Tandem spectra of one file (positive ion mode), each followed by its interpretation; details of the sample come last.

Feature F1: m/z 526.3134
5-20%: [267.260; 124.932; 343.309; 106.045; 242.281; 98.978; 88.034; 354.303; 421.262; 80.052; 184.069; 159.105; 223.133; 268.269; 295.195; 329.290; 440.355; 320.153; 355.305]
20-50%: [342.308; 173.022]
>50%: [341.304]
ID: Composition C24H49NO9P+; not identified further. Retention time: 7.2 min.

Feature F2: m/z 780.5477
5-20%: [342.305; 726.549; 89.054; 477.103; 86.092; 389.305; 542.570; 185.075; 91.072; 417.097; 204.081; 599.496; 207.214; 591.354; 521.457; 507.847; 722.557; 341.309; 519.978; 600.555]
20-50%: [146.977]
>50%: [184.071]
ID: Tentatively the lipid PC 36:5 (C44H78NO8P, [M+H]+). Estimated probability 0.57. Retention time: 7.3 min.
Assigned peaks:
  204.081: C15H10N+
  389.305: C25H41O3+
  521.457: C33H61O4+
  600.555: C36H74NO5+

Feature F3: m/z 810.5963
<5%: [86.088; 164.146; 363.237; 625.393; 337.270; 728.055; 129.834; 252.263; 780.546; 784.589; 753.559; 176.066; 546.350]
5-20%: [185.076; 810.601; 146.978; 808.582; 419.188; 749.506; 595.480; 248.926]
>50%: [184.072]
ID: Likely the lipid PC 38:4 (C46H84NO8P, [M+H]+). Estimated probability 0.74. Retention time: 7.4 min.
Assigned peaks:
  337.270: C21H37O3+
  546.350: C28H53NO7P+
  595.480: C36H68O4P+
  780.546: C44H79NO8P+ (loss of C2H6)
  784.589: C44H83NO8P+ (loss of C2H2)
  810.601: precursor

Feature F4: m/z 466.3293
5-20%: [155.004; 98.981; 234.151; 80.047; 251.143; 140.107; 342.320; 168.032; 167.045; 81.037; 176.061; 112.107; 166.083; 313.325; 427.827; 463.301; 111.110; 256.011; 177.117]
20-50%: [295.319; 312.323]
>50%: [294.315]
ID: Ion formula probably C23H49NO6P+. Estimated probability 0.81. Retention time: 7.6 min.
Assigned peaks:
  140.107: C8H14NO+
  167.045: C5H12O4P+
  294.315: C20H40N+
  312.323: C20H42NO+

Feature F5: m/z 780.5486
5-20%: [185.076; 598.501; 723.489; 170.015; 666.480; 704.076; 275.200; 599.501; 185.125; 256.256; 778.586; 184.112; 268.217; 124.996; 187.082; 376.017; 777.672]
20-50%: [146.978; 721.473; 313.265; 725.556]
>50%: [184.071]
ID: Tentatively the lipid PC 36:5 (C44H78NO8P, [M+H]+). Estimated probability 0.57. Retention time: 7.7 min.
Assigned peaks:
  184.112: C13H14N+
  275.200: C18H27O2+
  599.501: C39H67O4+
  666.480: C38H69NO6P+
  721.473: C41H70O8P+ (loss of C3H9N)
  723.489: C41H72O8P+ (loss of C3H7N)

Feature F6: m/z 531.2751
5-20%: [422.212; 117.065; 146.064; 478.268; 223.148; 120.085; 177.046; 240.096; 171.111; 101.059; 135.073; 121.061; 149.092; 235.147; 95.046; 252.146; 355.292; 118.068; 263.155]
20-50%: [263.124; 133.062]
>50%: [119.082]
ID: Ion formula probably C22H39N6O9+. This spectrum alone may not be enough to confirm it. Estimated probability 0.59. Retention time: 8.6 min.
Assigned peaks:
  101.059: C5H9O2+
  117.065: C4H9N2O2+
  119.082: C4H11N2O2+
  121.061: C3H9N2O3+
  149.092: C5H13N2O3+
  223.148: C17H19+
  235.147: C18H19+
  240.096: C10H14N3O4+
  252.146: C11H18N5O2+
  263.155: C18H19N2+
  355.292: C20H39N2O3+
  422.212: C17H32N3O9+

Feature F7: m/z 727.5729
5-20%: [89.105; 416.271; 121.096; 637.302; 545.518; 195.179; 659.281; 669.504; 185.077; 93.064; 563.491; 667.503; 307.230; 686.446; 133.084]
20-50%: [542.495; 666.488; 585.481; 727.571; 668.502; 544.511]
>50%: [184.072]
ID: Tentatively the lipid SM 36:2;O3 (C41H81N2O7P, [M+H-H2O]+). Estimated probability 0.57. Retention time: 8.7 min.
Assigned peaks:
  93.064: C2H9N2O2+
  121.096: C4H13N2O2+
  667.503: C39H72O6P+ (loss of C2H8N2)
  668.502: C38H71NO6P+ (loss of C3H9N)
  727.571: precursor

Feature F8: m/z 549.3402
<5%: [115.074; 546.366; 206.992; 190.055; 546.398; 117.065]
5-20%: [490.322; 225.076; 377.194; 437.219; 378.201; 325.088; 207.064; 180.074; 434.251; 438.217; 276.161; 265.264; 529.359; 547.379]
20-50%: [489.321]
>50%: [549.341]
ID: Composition C29H50NaO8+; not identified further. A better scan would help confirm this. Retention time: 8.9 min.

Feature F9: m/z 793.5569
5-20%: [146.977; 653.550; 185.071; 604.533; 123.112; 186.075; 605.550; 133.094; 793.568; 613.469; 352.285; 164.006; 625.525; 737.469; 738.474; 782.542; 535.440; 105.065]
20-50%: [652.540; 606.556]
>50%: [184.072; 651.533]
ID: Mass differences fit C2H8NO4P to 652.540. Fragments with one fitting formula: 105.065 C3H9N2O2+. No confident formula. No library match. Retention time: 9.1 min.

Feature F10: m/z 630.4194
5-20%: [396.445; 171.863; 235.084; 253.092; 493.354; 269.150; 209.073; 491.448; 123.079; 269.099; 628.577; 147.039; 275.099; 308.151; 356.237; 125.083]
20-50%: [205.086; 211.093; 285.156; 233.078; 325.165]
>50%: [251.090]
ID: Ion formula probably C33H60NO10+. A better scan would help confirm this. Estimated probability 0.75. Retention time: 9.3 min.
Assigned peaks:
  123.079: C8H11O+
  205.086: C12H13O3+
  233.078: C13H13O4+
  251.090: C13H15O5+
  253.092: C9H17O8+
  308.151: C16H22NO5+
  325.165: C17H25O6+

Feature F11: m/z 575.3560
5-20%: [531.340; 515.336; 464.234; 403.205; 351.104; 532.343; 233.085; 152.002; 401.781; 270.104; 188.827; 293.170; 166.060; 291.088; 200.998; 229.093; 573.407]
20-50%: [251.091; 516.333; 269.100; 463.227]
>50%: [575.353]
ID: Mass differences fit C2H4O2 to 515.336. No confident formula. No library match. Retention time: 9.3 min.

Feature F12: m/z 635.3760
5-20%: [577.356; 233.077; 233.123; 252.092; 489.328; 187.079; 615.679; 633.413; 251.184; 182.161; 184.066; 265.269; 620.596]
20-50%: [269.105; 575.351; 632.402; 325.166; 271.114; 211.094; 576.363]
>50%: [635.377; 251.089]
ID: Ion formula probably C33H56NaO10+. Another ion of the same compound would help confirm this. Estimated probability 0.74. Retention time: 9.3 min.
Assigned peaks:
  233.077: C11H14NaO4+
  251.184: C12H27O5+
  325.166: C17H25O6+
  575.351: C31H52NaO8+ (loss of C2H4O2)
  635.377: precursor

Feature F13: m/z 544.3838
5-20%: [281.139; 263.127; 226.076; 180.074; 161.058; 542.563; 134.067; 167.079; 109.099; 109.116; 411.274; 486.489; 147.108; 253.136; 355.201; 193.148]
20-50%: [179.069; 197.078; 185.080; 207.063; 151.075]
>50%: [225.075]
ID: Ion formula probably C29H54NO8+. A better scan would help confirm this. Estimated probability 0.78. Retention time: 9.4 min.
Assigned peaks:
  151.075: C9H11O2+
  161.058: C10H9O2+
  179.069: C10H11O3+
  185.080: C9H13O4+
  207.063: C11H11O4+
  225.075: C11H13O5+
  263.127: C15H19O4+
  281.139: C15H21O5+
  411.274: C23H39O6+

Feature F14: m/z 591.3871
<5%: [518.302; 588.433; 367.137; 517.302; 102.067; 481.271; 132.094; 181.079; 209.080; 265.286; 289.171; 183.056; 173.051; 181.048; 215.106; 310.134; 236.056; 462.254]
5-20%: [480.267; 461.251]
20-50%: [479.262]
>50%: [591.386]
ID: Ion formula probably C34H55O8+. A better scan would help confirm this. Estimated probability 0.83. Retention time: 9.6 min.
Assigned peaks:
  181.048: C9H9O4+
  209.080: C11H13O4+
  215.106: C14H15O2+
  265.286: C19H37+
  367.137: C18H23O8+
  461.251: C26H37O7+
  479.262: C26H39O8+
  591.386: precursor

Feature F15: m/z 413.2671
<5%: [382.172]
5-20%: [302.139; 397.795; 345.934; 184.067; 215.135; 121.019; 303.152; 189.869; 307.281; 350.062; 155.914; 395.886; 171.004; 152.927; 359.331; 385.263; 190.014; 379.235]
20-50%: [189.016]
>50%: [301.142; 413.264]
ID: Tentatively Dioctyl Phthalate, CCCCCCCCOC(=O)c1ccccc1C(=O)OCCCCCCCC or a related isomer (C24H38O4, [M+Na]+). Class: Benzene and substituted derivatives. Estimated probability 0.56. Retention time: 9.8 min.
Possible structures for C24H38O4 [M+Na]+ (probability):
  Dioctyl Phthalate, CCCCCCCCOC(=O)c1ccccc1C(=O)OCCCCCCCC 0.56
  Diisooctyl phthalate, CC(C)CCCCCOC(=O)c1ccccc1C(=O)OCCCCCC(C)C 0.12
  CCCCCCC(C)OC(=O)c1ccccc1C(=O)OC(C)CCCCCC 0.04
  none of these 0.28
Assigned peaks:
  301.142: C16H22NaO4+
  413.264: precursor

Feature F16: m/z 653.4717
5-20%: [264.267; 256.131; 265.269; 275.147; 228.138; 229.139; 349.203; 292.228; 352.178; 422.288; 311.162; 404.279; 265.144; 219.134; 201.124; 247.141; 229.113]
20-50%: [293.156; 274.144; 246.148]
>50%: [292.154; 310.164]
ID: Ion formula probably C36H65N2O8+. Estimated probability 0.55. Retention time: 9.8 min.
Assigned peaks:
  201.124: C9H17N2O3+
  219.134: C9H19N2O4+
  228.138: C15H18NO+
  246.148: C15H20NO2+
  256.131: C16H18NO2+
  264.267: C18H34N+
  265.144: C15H21O4+
  274.144: C16H20NO3+
  292.154: C16H22NO4+
  292.228: C18H30NO2+
  310.164: C16H24NO5+
  404.279: C24H38NO4+
  422.288: C24H40NO5+

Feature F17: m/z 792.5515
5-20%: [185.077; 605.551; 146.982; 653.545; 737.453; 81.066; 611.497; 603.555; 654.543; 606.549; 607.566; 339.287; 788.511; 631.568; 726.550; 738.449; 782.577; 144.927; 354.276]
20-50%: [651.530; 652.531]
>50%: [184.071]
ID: Ion formula probably C45H79NO8P+. Class: Glycerophospholipids. Estimated probability 0.74. Retention time: 9.8 min.
Assigned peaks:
  339.287: C21H39O3+
  605.551: C39H73O4+
  607.566: C39H75O4+
  631.568: C41H75O4+

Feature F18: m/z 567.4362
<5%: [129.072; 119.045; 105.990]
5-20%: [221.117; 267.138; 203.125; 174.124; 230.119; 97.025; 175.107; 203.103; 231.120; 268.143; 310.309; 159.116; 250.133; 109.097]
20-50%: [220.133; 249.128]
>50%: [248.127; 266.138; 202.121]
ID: Ion formula probably C32H59N2O6+. Estimated probability 0.66. Retention time: 9.8 min.
Assigned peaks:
  119.045: C3H7N2O3+
  159.116: C12H15+
  175.107: C7H15N2O3+
  202.121: C13H16NO+
  203.103: C8H15N2O4+
  220.133: C13H18NO2+
  221.117: C13H17O3+
  230.119: C14H16NO2+
  248.127: C14H18NO3+
  266.138: C14H20NO4+
  267.138: C18H19O2+
  310.309: C20H40NO+

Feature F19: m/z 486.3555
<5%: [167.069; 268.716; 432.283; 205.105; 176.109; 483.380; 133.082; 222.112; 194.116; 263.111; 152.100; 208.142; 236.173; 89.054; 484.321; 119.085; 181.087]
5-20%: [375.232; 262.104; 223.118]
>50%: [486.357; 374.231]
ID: C28H49NNaO4+; most likely C28H49NO4 as [M+Na]+. No structure assigned. Class: Fatty Acyls. Another ion of the same compound would help confirm this. Estimated probability 0.78. Retention time: 9.9 min.
Assigned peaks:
  119.085: C9H11+
  167.069: C9H11O3+
  222.112: C12H16NO3+
  262.104: C12H17NNaO4+
  374.231: C20H33NNaO4+
  486.357: precursor

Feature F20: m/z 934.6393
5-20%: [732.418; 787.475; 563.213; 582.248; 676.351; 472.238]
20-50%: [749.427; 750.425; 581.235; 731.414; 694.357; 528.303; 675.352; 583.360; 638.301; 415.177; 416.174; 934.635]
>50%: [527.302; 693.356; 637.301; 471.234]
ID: Ion formula probably C56H88NO10+. Estimated probability 0.48. Retention time: 10.1 min.
Assigned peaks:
  581.235: C32H37O10+
  583.360: C35H51O7+
  637.301: C36H45O10+
  693.356: C40H53O10+
  694.357: C39H52NO10+
  749.427: C44H61O10+
  750.425: C43H60NO10+
  934.635: precursor

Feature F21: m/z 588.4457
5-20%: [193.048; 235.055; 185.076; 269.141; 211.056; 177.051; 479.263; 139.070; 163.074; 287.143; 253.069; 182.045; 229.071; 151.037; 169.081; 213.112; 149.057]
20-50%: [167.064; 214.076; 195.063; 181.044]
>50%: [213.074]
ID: Ion formula probably C32H62NO8+. Another ion of the same compound would help confirm this. Retention time: 10.1 min.

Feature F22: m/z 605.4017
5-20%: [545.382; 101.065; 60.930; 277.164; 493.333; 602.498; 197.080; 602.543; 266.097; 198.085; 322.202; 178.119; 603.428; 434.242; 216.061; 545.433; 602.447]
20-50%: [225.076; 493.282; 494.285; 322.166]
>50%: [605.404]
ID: Ion formula probably C33H58NaO8+. A better scan would help confirm this. Retention time: 10.2 min.

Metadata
Source given for the study: Homo sapiens
Acquired on: maXis
Study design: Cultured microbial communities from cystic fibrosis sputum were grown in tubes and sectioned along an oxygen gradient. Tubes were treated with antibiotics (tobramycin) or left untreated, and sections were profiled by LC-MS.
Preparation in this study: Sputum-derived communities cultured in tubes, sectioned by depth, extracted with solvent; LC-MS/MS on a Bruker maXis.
Material: sputum culture section
Treatment: untreated
Project: 3D WinCF Tubes
MassIVE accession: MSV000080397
